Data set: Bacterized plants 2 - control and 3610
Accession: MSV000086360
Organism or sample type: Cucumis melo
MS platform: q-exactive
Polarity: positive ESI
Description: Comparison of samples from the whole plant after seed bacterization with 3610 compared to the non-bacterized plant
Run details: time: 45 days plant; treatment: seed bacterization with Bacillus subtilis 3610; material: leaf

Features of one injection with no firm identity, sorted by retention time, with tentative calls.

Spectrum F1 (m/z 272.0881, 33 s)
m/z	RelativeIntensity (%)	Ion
272.0885	34	C10H14N3O6+ precursor
248.9922	4
227.1022	25
217.0632	3
209.0937	3
205.0022	18
204.0505	88	C7H10NO6+ (C3H4N2 lost)
201.9700	3
192.9117	6
186.9917	5
186.0396	100	C7H8NO5+ (C3H6N2O lost)
182.0403	3
181.0974	4
168.0294	48	C7H6NO4+
161.0119	40
158.0450	13	C6H8NO4+
156.0769	26	C6H10N3O2+
153.1086	4
153.0744	5
143.0016	32
140.0344	41	C6H6NO3+
136.0296	3
134.9967	4
131.1048	3
124.9912	12
116.0706	15	C5H10NO2+
110.0712	14	C5H8N3+
104.0462	3
88.0394	38	C3H6NO2+
84.9598	15
84.0440	4
Annotation?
C10H14N3O6+; most likely C10H13N3O6 as [M+H]+. No structure assigned. Likely class: Carboxylic acids and derivatives. (p = 0.74)

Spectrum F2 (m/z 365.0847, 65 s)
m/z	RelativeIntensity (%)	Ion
365.0843	100	C15H18NaO9+ precursor
351.1610	4
303.9116	4
286.1960	4
203.0316	15	C9H8NaO4+
185.0416	70	C6H10NaO5+
Annotation?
C15H18NaO9+; most likely C15H18O9 as [M+Na]+. No structure assigned. (p = 0.77).
Possible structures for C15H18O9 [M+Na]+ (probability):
  12% Caffeic acid 3-glucoside, O=C(O)C=Cc1ccc(O)c(OC2OC(CO)C(O)C(O)C2O)c1
  5% Glucocaffeic acid, O=C(O)C=Cc1ccc(OC2OC(CO)C(O)C(O)C2O)c(O)c1
  5% O=C(O)C(=Cc1ccc(O)cc1)OC1OC(CO)C(O)C(O)C1O
  78% other

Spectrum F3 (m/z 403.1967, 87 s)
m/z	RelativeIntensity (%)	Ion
223.1331	14	C13H19O3+
205.1224	54	C13H17O2+
187.1111	3
177.1272	5	C12H17O+
174.1989	1
163.1119	1
159.1168	13	C12H15+
155.1068	5	C9H15O2+
149.0965	2
147.0803	1
145.1015	3
139.0751	2
137.0955	1
127.0755	6	C7H11O2+
125.9665	1
121.1013	2
121.0648	100	C8H9O+
113.0586	1
111.0804	1
109.1015	2
95.0855	3
93.0699	26	C7H9+
91.0543	3
85.0285	2
83.0491	5	C5H7O+
Identity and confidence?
C19H31O9+; most likely C19H30O9 as [M+H]+. No structure assigned. (p = 0.84)

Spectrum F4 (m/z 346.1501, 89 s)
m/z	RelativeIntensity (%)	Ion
297.9115	8
233.0790	10
215.0696	12	C13H11O3+
180.0867	15	C6H14NO5+
167.0704	10	C9H11O3+
149.0596	34	C9H9O2+
145.0493	56	C6H9O4+
134.0001	7
127.0391	37	C6H7O3+
109.0286	11	C6H5O2+
107.0492	96	C7H7O+
97.0285	31	C5H5O2+
85.0285	100	C4H5O2+
Annotation?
[M+NH4]+ of C15H20O8; a weak lead is O=C(O)CCc1ccc(OC2OC(CO)C(O)C(O)C2O)cc1 or something close to it. (p = 0.59).
Possible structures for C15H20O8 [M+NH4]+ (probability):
  59% O=C(O)CCc1ccc(OC2OC(CO)C(O)C(O)C2O)cc1
  11% COC(=O)Cc1ccc(OC2OC(CO)C(O)C(O)C2O)cc1
  4% Dihydromelilotoside, O=C(O)CCc1ccccc1OC1OC(CO)C(O)C(O)C1O
  26% other

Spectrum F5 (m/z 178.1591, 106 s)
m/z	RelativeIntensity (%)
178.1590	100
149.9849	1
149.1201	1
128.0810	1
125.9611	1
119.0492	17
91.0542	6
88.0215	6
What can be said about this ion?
Ion formula probably C12H20N+.

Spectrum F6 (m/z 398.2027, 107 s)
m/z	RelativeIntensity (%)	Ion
378.7933	4
359.0972	4
295.1020	5	C11H19O9+
269.3203	4
259.0806	20
241.0702	8
231.1229	17	C11H19O5+
223.0607	7
201.1122	13	C10H17O4+
183.1024	5	C10H15O3+
165.0910	6	C10H13O2+
163.0603	21	C6H11O5+
153.0914	7	C9H13O2+
145.0495	97	C6H9O4+
135.0801	6	C9H11O+
133.0496	43	C5H9O4+
127.0388	63	C6H7O3+
123.0802	7	C8H11O+
115.0391	44	C5H7O3+
111.0805	6	C7H11O+
109.0284	15	C6H5O2+
107.0848	4
99.0438	7	C5H7O2+
97.0285	75	C5H5O2+
95.0859	5	C7H11+
91.0387	6	C3H7O3+
87.0808	4	C5H11O+
85.0285	100	C4H5O2+
81.0337	15	C5H5O+
Identity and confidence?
[M+NH4]+ of C16H28O10; a weak lead is C=C(C)CCOC1OC(COC2OCC(O)C(O)C2O)C(O)C(O)C1O or something close to it. (p = 0.52).
Possible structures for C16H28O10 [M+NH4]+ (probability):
  8% C=C(C)CCOC1OC(COC2OCC(O)C(O)C2O)C(O)C(O)C1O
  5% C=C(C)CCOC1OC(COC2OC(CO)C(O)C2O)C(O)C(O)C1O
  5% CCC=CCOC1OC(COC2OCC(O)C(O)C2O)C(O)C(O)C1O
  82% other

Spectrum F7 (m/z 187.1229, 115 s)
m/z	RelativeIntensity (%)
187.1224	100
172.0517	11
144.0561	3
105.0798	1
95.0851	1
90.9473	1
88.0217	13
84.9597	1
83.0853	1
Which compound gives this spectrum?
Low-mass fragments fit 83.0853 C6H11+.

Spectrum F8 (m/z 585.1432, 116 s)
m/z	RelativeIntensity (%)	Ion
585.1431	100	C23H30NaO16+ precursor
553.1155	15	C22H26NaO15+ (CH4O lost)
525.1227	13	C21H26NaO14+ (C2H4O2 lost)
516.1992	2
437.1049	8	C18H22NaO11+
407.0966	6	C19H19O10+
365.0839	14	C15H18NaO9+
363.0666	2
358.7697	2
347.0735	4	C15H16NaO8+
319.0818	2	C16H15O7+
280.2451	2
What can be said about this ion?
Ion formula probably C23H30NaO16+. (p = 0.58)

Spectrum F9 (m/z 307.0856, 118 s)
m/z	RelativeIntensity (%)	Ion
307.0855	100	C13H15N4O3S+ precursor
250.7548	1
241.1085	17	C13H13N4O+ (H2O2S lost)
228.2130	1
213.1120	2
204.0437	36	C6H10N3O3S+
184.0063	22	C7H6NO3S+ (piece *S(=O)(=O)c1ccc(NC=O)cc1)
148.0502	6	C7H6N3O+
138.0549	2	C7H8NO2+
136.0392	9	C7H6NO2+
124.0870	28	C6H10N3+ (piece *Nc1nc(C)cc(C)n1)
123.0791	8	C6H9N3+•
122.0711	2	C6H8N3+ (piece *Nc1nc(C)cc(C)n1)
120.0443	6	C7H6NO+ (piece *c1ccc(NC=O)cc1)
108.0440	2	C6H6NO+
96.0681	1
95.0609	1
93.0334	6	C6H5O+
Best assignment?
Likely Cc1cc(C)nc(NS(=O)(=O)c2ccc(NC=O)cc2)n1 (C13H14N4O3S, [M+H]+). Likely class: Benzene and substituted derivatives. (p = 0.73).
Possible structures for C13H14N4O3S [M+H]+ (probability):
  73% Cc1cc(C)nc(NS(=O)(=O)c2ccc(NC=O)cc2)n1
  27% other

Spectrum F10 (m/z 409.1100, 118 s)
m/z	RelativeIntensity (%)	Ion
409.1098	100	C17H22NaO10+ precursor
263.1872	3
247.0579	33	C11H12NaO5+
221.7995	2
185.0420	49	C6H10NaO5+
137.9608	2
90.0378	2
84.8937	3
What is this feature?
[M+Na]+ of C17H22O10; a weak lead is Sinapoylhexoside, COc1cc(C=CC(=O)OC2OC(CO)C(O)C(O)C2O)cc(OC)c1O or something close to it. (p = 0.64)

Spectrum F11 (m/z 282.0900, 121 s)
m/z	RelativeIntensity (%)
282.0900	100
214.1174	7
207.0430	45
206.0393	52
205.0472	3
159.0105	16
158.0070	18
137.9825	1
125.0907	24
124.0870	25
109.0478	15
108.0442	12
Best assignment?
Low-mass fragments fit 124.0870 C6H10N3+, 108.0442 C6H6NO+.

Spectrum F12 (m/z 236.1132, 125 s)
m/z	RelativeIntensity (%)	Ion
177.0546	2
159.0653	40	C7H11O4+ (C2H7NO2 lost)
121.0284	100	C7H5O2+
116.0706	19
Annotation?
Likely triacetin, CC(=O)OCC(COC(C)=O)OC(C)=O (C9H14O6, [M+NH4]+). (p = 0.86).
Possible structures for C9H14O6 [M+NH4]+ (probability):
  86% triacetin, CC(=O)OCC(COC(C)=O)OC(C)=O
  3% 1,1-diacetyloxypropan-2-yl acetate, CC(=O)OC(C)C(OC(C)=O)OC(C)=O
  11% other

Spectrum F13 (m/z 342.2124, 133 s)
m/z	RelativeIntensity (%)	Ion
163.1330	100	C8H19O3+
145.1221	1
127.0390	1
107.0703	41	C4H11O3+
101.0960	12	C6H13O+
89.0598	31	C4H9O2+
85.0285	8	C4H5O2+
83.0859	2
Identity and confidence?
[M+NH4]+ of C14H28O8; probably CCCCOCCOCCOC1OC(CO)C(O)C(O)C1O or a near isomer. (p = 0.74).
Possible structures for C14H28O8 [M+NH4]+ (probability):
  74% CCCCOCCOCCOC1OC(CO)C(O)C(O)C1O
  26% other

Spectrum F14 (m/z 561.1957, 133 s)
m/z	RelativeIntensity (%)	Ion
561.1944	100	C26H34NaO12+ precursor
551.7036	1
435.0222	1
381.1134	1
351.1226	1
304.9666	1
290.2337	1
256.0277	1
203.0524	14	C6H12NaO6+
202.0600	11	C10H11NaO3+•
201.0370	2	C6H10NaO6+
185.0571	2	C10H10NaO2+
185.0419	7	C6H10NaO5+
113.0208	2	C3H6NaO3+
102.9322	1
95.0102	1	C3H4NaO2+
83.0102	1	C2H4NaO2+
Annotation?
[M+Na]+ of C26H34O12; a weak lead is COc1cc(C(OC2OC(CO)C(O)C(O)C2O)C(CO)Oc2ccc(C=CCO)cc2OC)ccc1O or something close to it. (p = 0.53).
Possible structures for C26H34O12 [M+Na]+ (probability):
  23% COc1cc(C(OC2OC(CO)C(O)C(O)C2O)C(CO)Oc2ccc(C=CCO)cc2OC)ccc1O
  10% COc1ccc(C(OC2OC(CO)C(O)C(O)C2O)C(CO)Oc2ccc(C=CCO)cc2OC)cc1O
  6% Citrusin A, COc1cc(C=CCO)ccc1OC(CO)C(O)c1ccc(OC2OC(CO)C(O)C(O)C2O)c(OC)c1
  5% COc1cc(C(O)C(COC2OC(CO)C(O)C(O)C2O)Oc2ccc(C=CCO)cc2OC)ccc1O
  56% other

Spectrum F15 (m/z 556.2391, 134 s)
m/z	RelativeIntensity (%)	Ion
449.6752	3
370.3354	3
341.1371	5
327.0817	3
311.1263	15
309.1107	27
291.1028	4
279.1011	6	C18H15O3+
251.1061	6	C17H15O2+
247.0769	3
243.9614	3
217.0863	6	C13H13O3+
205.0857	15	C12H13O3+
193.0861	14	C11H13O3+
189.0921	3
187.0751	23	C12H11O2+
179.0705	26	C10H11O3+
177.0551	3
175.0751	41	C11H11O2+
165.0536	3
163.0752	39	C10H11O2+
162.0677	10	C10H10O2+•
161.0598	38	C10H9O2+
151.0757	38	C9H11O2+
149.0600	4	C9H9O2+
147.0439	25	C9H7O2+
137.0597	100	C8H9O2+
133.0646	5	C9H9O+
131.0489	35	C9H7O+
119.0493	41	C8H7O+
105.0700	3
105.0336	3
103.0543	6	C8H7+
91.0542	11	C7H7+
79.8996	2
Annotation?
[M+NH4]+ of C26H34O12; a weak lead is COc1cc(C(OC2OC(CO)C(O)C(O)C2O)C(CO)Oc2ccc(C=CCO)cc2OC)ccc1O or something close to it. (p = 0.53).
Possible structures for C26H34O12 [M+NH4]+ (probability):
  30% Citrusin A, COc1cc(C=CCO)ccc1OC(CO)C(O)c1ccc(OC2OC(CO)C(O)C(O)C2O)c(OC)c1
  13% COc1ccc(C(OC2OC(CO)C(O)C(O)C2O)C(CO)Oc2ccc(C=CCO)cc2OC)cc1O
  11% COc1cc(C(OC2OC(CO)C(O)C(O)C2O)C(CO)Oc2ccc(C=CCO)cc2OC)ccc1O
  7% COc1cc(C(O)C(CO)Oc2ccc(C=CCOC3OC(CO)C(O)C(O)C3O)cc2OC)ccc1O
  7% COc1cc(C(O)C(COC2OC(CO)C(O)C(O)C2O)Oc2ccc(C=CCO)cc2OC)ccc1O
  32% other

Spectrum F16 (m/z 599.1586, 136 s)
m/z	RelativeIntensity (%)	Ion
599.1583	100	C24H32NaO16+ precursor
581.1479	1	C24H30NaO15+ (H2O lost)
567.1321	14	C23H28NaO15+ (CH4O lost)
539.1379	10	C22H28NaO14+ (C2H4O2 lost)
511.1422	1	C21H28NaO13+ (C3H4O3 lost)
507.1098	2	C21H24NaO13+ (C3H8O3 lost)
495.1477	1	C21H28NaO12+
451.1205	7	C19H24NaO11+
435.1259	1	C19H24NaO10+
421.1105	8	C18H22NaO10+
379.1002	17	C16H20NaO9+
377.0836	2	C16H18NaO9+
361.0895	7	C16H18NaO8+
343.0793	1	C16H16NaO7+
333.0943	3	C15H18NaO7+
332.0867	1
288.0599	2
227.0320	1	C11H8NaO4+
216.0395	5	C10H9NaO4+•
199.0372	2	C10H8NaO3+
177.0550	1	C10H9O3+
107.0103	2	C4H4NaO2+
Identity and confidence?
C24H32NaO16+; most likely C24H32O16 as [M+Na]+. No structure assigned. (p = 0.86)
